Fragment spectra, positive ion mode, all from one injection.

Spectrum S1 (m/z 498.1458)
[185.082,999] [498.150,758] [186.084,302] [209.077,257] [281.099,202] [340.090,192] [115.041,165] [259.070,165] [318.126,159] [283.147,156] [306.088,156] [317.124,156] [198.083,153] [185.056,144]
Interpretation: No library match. Formula: undetermined. RT 137 s.

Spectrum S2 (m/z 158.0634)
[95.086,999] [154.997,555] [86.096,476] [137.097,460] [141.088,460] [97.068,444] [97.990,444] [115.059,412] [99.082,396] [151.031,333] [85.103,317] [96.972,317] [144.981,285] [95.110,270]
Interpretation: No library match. Formula: undetermined. Mass differences fit HNCO to 115.059. Small ions: 95.086 C7H11+, 86.096 C5H12N+. Possible markers: 86.096 (leucine or isoleucine immonium). RT 162 s.

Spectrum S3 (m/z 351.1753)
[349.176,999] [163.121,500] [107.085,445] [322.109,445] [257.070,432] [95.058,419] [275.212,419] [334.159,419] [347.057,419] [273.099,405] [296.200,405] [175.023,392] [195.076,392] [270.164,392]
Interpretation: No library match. Formula: undetermined. RT 194 s.

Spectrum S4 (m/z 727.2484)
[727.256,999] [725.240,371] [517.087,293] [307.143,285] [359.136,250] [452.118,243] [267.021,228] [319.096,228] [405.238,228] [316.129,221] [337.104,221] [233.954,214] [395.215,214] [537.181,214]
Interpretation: Tentative composition C35H44NaO15+. Another ion of the same compound would help confirm this. Estimated probability 0.59. RT 209 s.
Peaks: 727.256 C35H44NaO15+ (precursor); 359.136 C16H23O9+

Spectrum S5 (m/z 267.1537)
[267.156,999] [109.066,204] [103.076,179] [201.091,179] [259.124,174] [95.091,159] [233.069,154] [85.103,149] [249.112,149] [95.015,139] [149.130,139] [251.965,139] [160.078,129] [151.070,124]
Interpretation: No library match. Formula: undetermined. Small ions: 85.103 C6H13+. RT 213 s.

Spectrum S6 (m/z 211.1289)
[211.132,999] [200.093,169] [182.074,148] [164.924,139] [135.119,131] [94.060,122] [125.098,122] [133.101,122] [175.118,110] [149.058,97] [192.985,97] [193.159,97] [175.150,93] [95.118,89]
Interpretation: Tentative composition C10H20NaO3+. Another ion of the same compound would help confirm this. RT 239 s.

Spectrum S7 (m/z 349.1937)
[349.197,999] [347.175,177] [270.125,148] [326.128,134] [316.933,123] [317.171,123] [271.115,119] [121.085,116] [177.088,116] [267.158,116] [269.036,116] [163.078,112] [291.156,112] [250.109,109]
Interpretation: Tentative composition C18H30NaO5+. Another ion of the same compound would help confirm this. RT 245 s.

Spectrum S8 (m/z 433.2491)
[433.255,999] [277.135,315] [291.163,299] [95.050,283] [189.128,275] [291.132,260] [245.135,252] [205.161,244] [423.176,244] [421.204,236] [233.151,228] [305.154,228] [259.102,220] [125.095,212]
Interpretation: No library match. Candidate ion formulas, none certain: C27H33N2O3+ (66% of fragment height). RT 288 s.

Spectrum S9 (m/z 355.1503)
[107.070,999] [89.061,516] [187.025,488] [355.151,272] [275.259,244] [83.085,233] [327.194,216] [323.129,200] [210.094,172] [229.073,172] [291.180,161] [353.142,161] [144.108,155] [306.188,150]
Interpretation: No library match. Formula: undetermined. Small ions: 107.070 C4H11O3+, 89.061 C4H9O2+, 83.085 C6H11+. Possible markers: 89.061 (polyethylene glycol unit). RT 361 s.

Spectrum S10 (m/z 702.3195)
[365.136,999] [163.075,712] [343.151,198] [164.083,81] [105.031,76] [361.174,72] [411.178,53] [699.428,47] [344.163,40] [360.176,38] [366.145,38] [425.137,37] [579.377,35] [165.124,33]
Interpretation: [2M+NH4]+ of C20H22O5; best candidate, uncertain: Di(propylene glycol) dibenzoate, CC(COCC(C)OC(=O)c1ccccc1)OC(=O)c1ccccc1. Another ion of the same compound would help confirm this. Estimated probability 0.52. RT 367 s.
Peaks: 411.178 C24H27O6+; 344.163 C23H22NO2+; 163.075 C10H11O2+

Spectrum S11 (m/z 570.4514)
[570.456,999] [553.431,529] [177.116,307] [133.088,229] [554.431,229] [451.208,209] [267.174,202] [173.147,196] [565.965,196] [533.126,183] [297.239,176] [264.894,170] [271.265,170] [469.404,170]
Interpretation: Tentative composition C29H64NO9+. This scan alone may not settle the call. RT 405 s.

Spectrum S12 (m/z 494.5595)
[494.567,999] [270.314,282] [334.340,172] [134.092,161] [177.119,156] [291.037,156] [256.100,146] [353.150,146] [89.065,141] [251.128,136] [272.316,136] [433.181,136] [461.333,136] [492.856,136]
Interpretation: Tentative composition C34H72N+. This scan alone may not settle the call. Some main peaks are unassigned, so the spectrum may be mixed. RT 409 s.

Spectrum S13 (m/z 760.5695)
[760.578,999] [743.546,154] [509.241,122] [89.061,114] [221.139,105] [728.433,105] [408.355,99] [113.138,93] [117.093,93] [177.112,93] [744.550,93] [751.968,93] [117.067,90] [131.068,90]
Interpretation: Tentative composition C38H82NO13+. This scan alone may not settle the call. RT 433 s.

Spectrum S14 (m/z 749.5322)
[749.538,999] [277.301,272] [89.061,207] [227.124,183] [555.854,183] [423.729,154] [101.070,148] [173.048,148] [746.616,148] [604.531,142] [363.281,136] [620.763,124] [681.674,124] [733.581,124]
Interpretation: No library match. Formula: undetermined. Small ions: 101.070 C4H9N2O+, 89.061 C4H9O2+. Possible markers: 89.061 (polyethylene glycol unit). RT 471 s.

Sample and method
Organism or sample type: Homo sapiens
MS platform: maXis
Preparation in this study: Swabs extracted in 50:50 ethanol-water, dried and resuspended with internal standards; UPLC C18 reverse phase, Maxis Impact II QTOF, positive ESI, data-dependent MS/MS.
Run details: method: reverse phase C18, positive ESI, Maxis Impact II; time: Week 4; clinical group: healthy; material: skin swab, lower back
Dataset: Lululemon clothes study
